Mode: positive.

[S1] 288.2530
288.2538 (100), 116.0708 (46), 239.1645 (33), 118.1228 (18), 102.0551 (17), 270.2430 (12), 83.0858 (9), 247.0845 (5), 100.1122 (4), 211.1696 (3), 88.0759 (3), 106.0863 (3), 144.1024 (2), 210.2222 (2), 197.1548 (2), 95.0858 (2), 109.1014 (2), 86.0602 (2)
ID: Ion C16H34NO3+, likely [M+H]+ of C16H33NO3; structure open. Elutes at 537 s.
Fragment ions: 83.0858: C6H11+; 88.0759: C4H10NO+; 100.1122: C6H14N+; 102.0551: C4H8NO2+; 106.0863: C4H12NO2+; 116.0708: C5H10NO2+; 118.1228: C6H16NO+; 144.1024: C7H14NO2+; 210.2222: C14H28N+; 211.1696: C13H23O2+; 270.2430: C16H32NO2+; 288.2538: C16H34NO3+ (precursor)

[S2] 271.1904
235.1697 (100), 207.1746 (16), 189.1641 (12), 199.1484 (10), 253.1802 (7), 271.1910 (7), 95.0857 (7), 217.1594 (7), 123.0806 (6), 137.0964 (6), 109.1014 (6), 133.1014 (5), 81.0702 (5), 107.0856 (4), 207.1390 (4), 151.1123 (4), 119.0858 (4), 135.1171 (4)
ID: A weak lead: FA 15:2;O2, C15H26O4, [M+H]+. Elutes at 540 s.
Fragment ions: 81.0702: C6H9+; 95.0857: C7H11+; 107.0856: C8H11+; 109.1014: C8H13+; 123.0806: C8H11O+; 133.1014: C10H13+; 137.0964: C9H13O+; 189.1641: C14H21+; 199.1484: C15H19+; 207.1746: C14H23O+; 217.1594: C15H21O+; 235.1697: C15H23O2+; 253.1802: C15H25O3+; 271.1910: C15H27O4+ (precursor)

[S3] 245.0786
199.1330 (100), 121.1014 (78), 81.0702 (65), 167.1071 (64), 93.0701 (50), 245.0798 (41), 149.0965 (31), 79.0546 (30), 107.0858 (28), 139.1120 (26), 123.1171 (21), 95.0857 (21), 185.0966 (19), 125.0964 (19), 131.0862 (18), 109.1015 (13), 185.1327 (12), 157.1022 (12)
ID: Composition C12H14NaO4+; not identified further. This ion alone may not settle the call. Elutes at 541 s.
Fragment ions: 79.0546: C6H7+; 81.0702: C6H9+; 93.0701: C7H9+; 95.0857: C7H11+; 107.0858: C8H11+; 109.1015: C8H13+; 121.1014: C9H13+; 125.0964: C8H13O+; 131.0862: C10H11+; 149.0965: C10H13O+; 245.0798: C12H14NaO4+ (precursor)

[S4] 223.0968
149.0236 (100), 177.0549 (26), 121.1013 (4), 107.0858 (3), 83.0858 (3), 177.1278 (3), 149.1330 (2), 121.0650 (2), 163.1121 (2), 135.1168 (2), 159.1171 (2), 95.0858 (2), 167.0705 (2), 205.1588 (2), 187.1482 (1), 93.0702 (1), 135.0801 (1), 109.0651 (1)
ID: [M+H]+ of C12H14O4; a weak lead is Diethyl phthalate, CCOC(=O)c1ccccc1C(=O)OCC or something close to it. Elutes at 546 s.
Ranked candidates for C12H14O4 [M+H]+: 0.46 Diethyl phthalate, CCOC(=O)c1ccccc1C(=O)OCC; 0.54 something else
Fragment ions: 121.1013: C9H13+; 149.0236: C8H5O3+; 177.0549: C10H9O3+

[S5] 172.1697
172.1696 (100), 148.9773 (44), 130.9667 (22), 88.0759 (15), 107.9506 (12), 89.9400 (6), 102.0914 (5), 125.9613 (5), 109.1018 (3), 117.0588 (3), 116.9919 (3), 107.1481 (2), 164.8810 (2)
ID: Ion C10H22NO+, likely [M+H]+ of C10H21NO; structure open. Elutes at 547 s.

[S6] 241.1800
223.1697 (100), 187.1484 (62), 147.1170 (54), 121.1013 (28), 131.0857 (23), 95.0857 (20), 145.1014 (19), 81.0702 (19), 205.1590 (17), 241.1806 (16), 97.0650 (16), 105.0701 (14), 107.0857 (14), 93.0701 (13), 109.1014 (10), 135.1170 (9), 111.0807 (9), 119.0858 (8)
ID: A weak lead: FA 14:2;O, C14H24O3, [M+H]+. Elutes at 549 s.
Fragment ions: 81.0702: C6H9+; 93.0701: C7H9+; 95.0857: C7H11+; 97.0650: C6H9O+; 105.0701: C8H9+; 107.0857: C8H11+; 109.1014: C8H13+; 111.0807: C7H11O+; 119.0858: C9H11+; 121.1013: C9H13+; 131.0857: C10H11+; 135.1170: C10H15+; 145.1014: C11H13+; 147.1170: C11H15+; 187.1484: C14H19+; 205.1590: C14H21O+; 223.1697: C14H23O2+; 241.1806: C14H25O3+ (precursor)

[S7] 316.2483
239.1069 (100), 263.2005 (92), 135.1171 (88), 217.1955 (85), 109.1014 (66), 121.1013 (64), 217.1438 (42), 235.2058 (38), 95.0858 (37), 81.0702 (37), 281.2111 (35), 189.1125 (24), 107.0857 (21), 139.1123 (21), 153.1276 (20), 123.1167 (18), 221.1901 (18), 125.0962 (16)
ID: Ion C17H34NO4+, likely [M+NH4]+ of C17H30O4; structure open. Elutes at 552 s.
Fragment ions: 81.0702: C6H9+; 95.0858: C7H11+; 107.0857: C8H11+; 109.1014: C8H13+; 121.1013: C9H13+; 123.1167: C9H15+; 125.0962: C8H13O+; 135.1171: C10H15+; 139.1123: C9H15O+; 153.1276: C10H17O+; 189.1125: C9H17O4+; 217.1438: C11H21O4+; 217.1955: C16H25+; 221.1901: C15H25O+; 235.2058: C16H27O+; 263.2005: C17H27O2+; 281.2111: C17H29O3+

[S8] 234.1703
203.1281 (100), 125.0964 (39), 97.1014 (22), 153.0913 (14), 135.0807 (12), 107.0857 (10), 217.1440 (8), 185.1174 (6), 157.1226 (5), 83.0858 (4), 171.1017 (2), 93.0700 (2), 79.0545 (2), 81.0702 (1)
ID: Tentatively Dimethyl azelate, COC(=O)CCCCCCCC(=O)OC (C11H20O4, [M+NH4]+). Elutes at 557 s.
Ranked candidates for C11H20O4 [M+NH4]+: 0.52 Dimethyl azelate, COC(=O)CCCCCCCC(=O)OC; 0.06 10-Methoxy-10-oxodecanoic acid, COC(=O)CCCCCCCCC(=O)O; 0.42 something else
Fragment ions: 83.0858: C6H11+; 97.1014: C7H13+; 107.0857: C8H11+; 125.0964: C8H13O+; 135.0807: C9H11O+; 153.0913: C9H13O2+; 157.1226: C9H17O2+; 185.1174: C10H17O3+; 203.1281: C10H19O4+; 217.1440: C11H21O4+

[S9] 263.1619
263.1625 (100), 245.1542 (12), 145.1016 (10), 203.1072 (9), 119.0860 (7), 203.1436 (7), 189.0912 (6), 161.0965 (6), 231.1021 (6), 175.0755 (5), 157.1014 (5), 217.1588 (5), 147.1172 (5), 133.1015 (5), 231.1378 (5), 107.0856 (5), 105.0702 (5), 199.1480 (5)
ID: Composition C14H24NaO3+; not identified further. This ion alone may not settle the call. Elutes at 558 s.
Fragment ions: 105.0702: C8H9+; 107.0856: C8H11+; 119.0860: C9H11+; 133.1015: C10H13+; 145.1016: C11H13+; 147.1172: C11H15+; 157.1014: C12H13+; 161.0965: C11H13O+; 203.1436: C14H19O+; 263.1625: C14H24NaO3+ (precursor)

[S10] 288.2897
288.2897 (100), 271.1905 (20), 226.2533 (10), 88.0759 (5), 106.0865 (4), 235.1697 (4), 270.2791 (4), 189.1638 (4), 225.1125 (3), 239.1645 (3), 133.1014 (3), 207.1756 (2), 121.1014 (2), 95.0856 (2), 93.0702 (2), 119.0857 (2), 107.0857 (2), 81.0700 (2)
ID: Tentative composition C17H38NO2+. Elutes at 560 s.

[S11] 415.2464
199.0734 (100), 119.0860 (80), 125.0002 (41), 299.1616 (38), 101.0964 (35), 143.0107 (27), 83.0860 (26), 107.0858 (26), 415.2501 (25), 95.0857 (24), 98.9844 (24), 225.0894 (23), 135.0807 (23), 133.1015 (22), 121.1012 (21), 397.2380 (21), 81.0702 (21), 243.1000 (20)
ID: Likely bis(2-butoxyethyl) 2-(3-hydroxybutoxy)ethyl phosphate, CCCCOCCOP(=O)(OCCOCCCC)OCCOCCC(C)O or a close isomer (C18H39O8P, [M+H]+). Elutes at 567 s.
Fragment ions: 81.0702: C6H9+; 83.0860: C6H11+; 95.0857: C7H11+; 98.9844: H4O4P+; 101.0964: C6H13O+; 107.0858: C8H11+; 119.0860: C9H11+; 121.1012: C9H13+; 125.0002: C2H6O4P+; 133.1015: C10H13+; 135.0807: C9H11O+; 143.0107: C2H8O5P+; 199.0734: C6H16O5P+; 225.0894: C8H18O5P+; 243.1000: C8H20O6P+; 299.1616: C12H28O6P+; 415.2501: C18H40O8P+ (precursor)

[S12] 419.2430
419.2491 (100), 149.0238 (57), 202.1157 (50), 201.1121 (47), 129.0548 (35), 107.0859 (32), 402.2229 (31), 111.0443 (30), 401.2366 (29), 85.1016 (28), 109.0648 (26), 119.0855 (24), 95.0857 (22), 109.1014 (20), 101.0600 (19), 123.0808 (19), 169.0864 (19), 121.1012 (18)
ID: Fragments with one fitting formula: 169.0864 C9H13O3+, 129.0548 C6H9O3+, 123.0808 C8H11O+, 121.1012 C9H13+, 119.0855 C9H11+, 111.0443 C6H7O2+, 109.1014 C8H13+, 109.0648 C7H9O+, 107.0859 C8H11+, 101.0600 C5H9O2+, 95.0857 C7H11+, 85.1016 C6H13+. Elutes at 572 s.

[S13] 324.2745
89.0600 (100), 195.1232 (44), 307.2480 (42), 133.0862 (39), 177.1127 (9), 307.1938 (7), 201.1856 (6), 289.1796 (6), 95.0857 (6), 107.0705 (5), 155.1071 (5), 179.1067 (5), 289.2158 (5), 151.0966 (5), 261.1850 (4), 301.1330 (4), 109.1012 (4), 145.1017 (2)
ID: Tentatively CCCCCCCCOCCOCCOCCOCCO (C16H34O5, [M+NH4]+). Elutes at 573 s.
Ranked candidates for C16H34O5 [M+NH4]+: 0.70 CCCCCCCCOCCOCCOCCOCCO; 0.30 something else
Fragment ions: 89.0600: C4H9O2+; 95.0857: C7H11+; 107.0705: C4H11O3+; 133.0862: C6H13O3+; 151.0966: C6H15O4+; 155.1071: C9H15O2+; 177.1127: C8H17O4+; 195.1232: C8H19O5+; 307.2480: C16H35O5+

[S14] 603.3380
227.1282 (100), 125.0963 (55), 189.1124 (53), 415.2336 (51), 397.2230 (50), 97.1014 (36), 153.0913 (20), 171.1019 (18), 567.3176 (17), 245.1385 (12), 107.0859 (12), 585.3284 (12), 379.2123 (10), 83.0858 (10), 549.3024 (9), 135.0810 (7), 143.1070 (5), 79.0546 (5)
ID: Tentative composition C30H51O12+. Elutes at 578 s.
Fragment ions: 79.0546: C6H7+; 83.0858: C6H11+; 97.1014: C7H13+; 107.0859: C8H11+; 125.0963: C8H13O+; 135.0810: C9H11O+; 143.1070: C8H15O2+; 153.0913: C9H13O2+; 171.1019: C9H15O3+; 189.1124: C9H17O4+; 227.1282: C12H19O4+; 245.1385: C12H21O5+; 379.2123: C21H31O6+; 397.2230: C21H33O7+; 415.2336: C21H35O8+; 567.3176: C30H47O10+; 585.3284: C30H49O11+

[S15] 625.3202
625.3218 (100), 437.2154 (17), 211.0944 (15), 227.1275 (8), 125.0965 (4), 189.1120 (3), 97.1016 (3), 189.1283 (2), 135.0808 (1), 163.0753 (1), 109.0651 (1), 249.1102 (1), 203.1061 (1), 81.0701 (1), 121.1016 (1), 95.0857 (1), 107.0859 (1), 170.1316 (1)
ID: Tentative composition C30H50NaO12+. Elutes at 579 s.
Fragment ions: 81.0701: C6H9+; 95.0857: C7H11+; 97.1016: C7H13+; 107.0859: C8H11+; 109.0651: C7H9O+; 121.1016: C9H13+; 125.0965: C8H13O+; 135.0808: C9H11O+; 163.0753: C10H11O2+; 189.1120: C9H17O4+; 189.1283: C13H17O+; 203.1061: C13H15O2+; 211.0944: C9H16NaO4+; 227.1275: C12H19O4+; 249.1102: C12H18NaO4+; 437.2154: C21H34NaO8+; 625.3218: C30H50NaO12+ (precursor)

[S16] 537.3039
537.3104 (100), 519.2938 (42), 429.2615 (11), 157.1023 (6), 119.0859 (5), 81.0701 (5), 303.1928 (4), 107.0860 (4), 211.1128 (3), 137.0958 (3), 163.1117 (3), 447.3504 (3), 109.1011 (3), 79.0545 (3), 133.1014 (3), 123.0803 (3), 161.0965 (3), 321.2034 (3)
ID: Precursor loses H2O to 519.2938. Fragments with one fitting formula: 163.1117 C11H15O+, 133.1014 C10H13+, 123.0803 C8H11O+, 119.0859 C9H11+, 109.1011 C8H13+, 107.0860 C8H11+, 81.0701 C6H9+, 79.0545 C6H7+. Elutes at 580 s.

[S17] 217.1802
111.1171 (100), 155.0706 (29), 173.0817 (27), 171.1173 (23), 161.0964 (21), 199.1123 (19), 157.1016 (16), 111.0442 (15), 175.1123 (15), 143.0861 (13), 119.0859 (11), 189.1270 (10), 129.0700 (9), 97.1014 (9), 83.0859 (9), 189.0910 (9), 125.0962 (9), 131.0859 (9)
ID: Ion C12H25O3+, likely [M+H]+ of C12H24O3; structure open. Elutes at 581 s.

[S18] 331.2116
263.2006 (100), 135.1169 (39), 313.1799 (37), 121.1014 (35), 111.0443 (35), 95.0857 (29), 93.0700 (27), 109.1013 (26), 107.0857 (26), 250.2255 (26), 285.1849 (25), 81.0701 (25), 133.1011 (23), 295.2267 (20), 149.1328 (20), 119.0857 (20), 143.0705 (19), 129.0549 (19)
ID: Ion C17H31O6+, likely [M+H]+ of C17H30O6; structure open. Elutes at 584 s.
Fragment ions: 81.0701: C6H9+; 93.0700: C7H9+; 95.0857: C7H11+; 107.0857: C8H11+; 109.1013: C8H13+; 111.0443: C6H7O2+; 119.0857: C9H11+; 121.1014: C9H13+; 129.0549: C6H9O3+; 133.1011: C10H13+; 135.1169: C10H15+; 143.0705: C7H11O3+; 149.1328: C11H17+

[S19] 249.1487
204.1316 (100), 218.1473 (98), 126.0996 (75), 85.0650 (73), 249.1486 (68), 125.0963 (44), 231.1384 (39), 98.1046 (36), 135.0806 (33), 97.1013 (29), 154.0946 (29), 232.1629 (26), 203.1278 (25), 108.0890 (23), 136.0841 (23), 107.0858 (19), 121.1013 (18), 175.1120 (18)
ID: Ion C15H21O3+, likely [M+H]+ of C15H20O3; structure open. Elutes at 586 s.

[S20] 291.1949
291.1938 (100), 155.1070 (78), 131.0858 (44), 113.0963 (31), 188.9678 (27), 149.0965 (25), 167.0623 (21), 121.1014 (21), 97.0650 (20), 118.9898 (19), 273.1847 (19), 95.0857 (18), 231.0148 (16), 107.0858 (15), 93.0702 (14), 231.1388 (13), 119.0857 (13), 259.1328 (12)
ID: Precursor loses H2O to 273.1847. Candidate ion formulas, none certain: C18H27O3+, score 0.76. If C18H27O3+: fragments: 273.1847 C18H25O2+, 231.1388 C15H19O2+, 155.1070 C9H15O2+, 149.0965 C10H13O+, 131.0858 C10H11+, 121.1014 C9H13+, 119.0857 C9H11+, 113.0963 C7H13O+, 107.0858 C8H11+, 97.0650 C6H9O+, 95.0857 C7H11+, 93.0702 C7H9+. Elutes at 592 s.

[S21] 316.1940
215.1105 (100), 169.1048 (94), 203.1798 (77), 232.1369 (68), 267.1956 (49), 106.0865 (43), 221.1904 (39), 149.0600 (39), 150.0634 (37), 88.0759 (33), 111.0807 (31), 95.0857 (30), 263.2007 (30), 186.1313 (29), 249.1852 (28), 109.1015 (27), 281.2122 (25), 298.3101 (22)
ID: Ion C16H30NO3S+, likely [M+H]+ of C16H29NO3S; structure open. Elutes at 595 s.
Fragment ions: 88.0759: C4H10NO+; 95.0857: C7H11+; 106.0865: C4H12NO2+; 109.1015: C8H13+; 111.0807: C7H11O+; 149.0600: C9H9O2+; 169.1048: C10H17S+; 186.1313: C10H20NS+; 203.1798: C15H23+; 215.1105: C11H19O2S+; 221.1904: C15H25O+; 232.1369: C11H22NO2S+; 249.1852: C16H25O2+; 267.1956: C16H27O3+

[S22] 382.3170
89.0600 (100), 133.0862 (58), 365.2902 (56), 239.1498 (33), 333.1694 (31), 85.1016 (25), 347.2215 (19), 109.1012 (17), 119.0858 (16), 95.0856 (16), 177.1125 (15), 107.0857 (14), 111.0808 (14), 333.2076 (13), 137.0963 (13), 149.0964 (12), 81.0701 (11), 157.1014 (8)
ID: Precursor loses NH3 to 365.2902. Fragments with one fitting formula: 157.1014 C12H13+, 149.0964 C10H13O+, 137.0963 C9H13O+, 133.0862 C6H13O3+, 119.0858 C9H11+, 111.0808 C7H11O+, 109.1012 C8H13+, 107.0857 C8H11+, 95.0856 C7H11+, 89.0600 C4H9O2+, 85.1016 C6H13+, 81.0701 C6H9+. Elutes at 602 s.

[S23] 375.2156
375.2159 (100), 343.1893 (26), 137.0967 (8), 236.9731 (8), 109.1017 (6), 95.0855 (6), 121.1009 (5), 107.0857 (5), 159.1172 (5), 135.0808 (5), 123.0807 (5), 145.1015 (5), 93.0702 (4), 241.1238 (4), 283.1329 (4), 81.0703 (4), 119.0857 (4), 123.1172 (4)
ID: Composition C22H31O5+; not identified further. Elutes at 605 s.
Fragment ions: 81.0703: C6H9+; 93.0702: C7H9+; 95.0855: C7H11+; 107.0857: C8H11+; 109.1017: C8H13+; 119.0857: C9H11+; 121.1009: C9H13+; 123.0807: C8H11O+; 123.1172: C9H15+; 135.0808: C9H11O+; 137.0967: C9H13O+; 145.1015: C11H13+; 159.1172: C12H15+; 375.2159: C22H31O5+ (precursor)

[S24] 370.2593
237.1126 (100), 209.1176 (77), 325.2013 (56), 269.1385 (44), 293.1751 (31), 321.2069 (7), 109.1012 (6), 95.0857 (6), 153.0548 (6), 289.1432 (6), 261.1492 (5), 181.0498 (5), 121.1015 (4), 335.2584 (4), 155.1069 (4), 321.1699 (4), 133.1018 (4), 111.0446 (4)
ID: Tentative composition C20H36NO5+. Elutes at 606 s.
Fragment ions: 95.0857: C7H11+; 109.1012: C8H13+; 121.1015: C9H13+; 153.0548: C8H9O3+; 155.1069: C9H15O2+; 181.0498: C9H9O4+; 209.1176: C12H17O3+; 269.1385: C14H21O5+; 293.1751: C17H25O4+; 321.2069: C19H29O4+; 325.2013: C18H29O5+

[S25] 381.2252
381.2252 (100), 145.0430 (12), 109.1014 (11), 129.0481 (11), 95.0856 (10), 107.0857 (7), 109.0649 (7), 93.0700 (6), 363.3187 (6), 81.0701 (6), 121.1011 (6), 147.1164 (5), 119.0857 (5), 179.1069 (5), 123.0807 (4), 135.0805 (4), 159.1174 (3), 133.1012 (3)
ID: Ion C19H34NaO6+, likely [M+Na]+ of C19H34O6; structure open. This ion alone may not settle the call. Elutes at 614 s.
Fragment ions: 81.0701: C6H9+; 93.0700: C7H9+; 95.0856: C7H11+; 107.0857: C8H11+; 109.0649: C7H9O+; 109.1014: C8H13+; 119.0857: C9H11+; 121.1011: C9H13+; 123.0807: C8H11O+; 133.1012: C10H13+; 135.0805: C9H11O+; 147.1164: C11H15+; 159.1174: C12H15+; 179.1069: C11H15O2+; 381.2252: C19H34NaO6+ (precursor)

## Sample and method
Source given for the study: environmental samples
Acquired on: Q-Exactive
Preparation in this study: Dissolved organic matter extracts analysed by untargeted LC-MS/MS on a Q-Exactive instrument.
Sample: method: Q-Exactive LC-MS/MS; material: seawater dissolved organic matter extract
Dataset: DOM Scripps Pier - 02162016
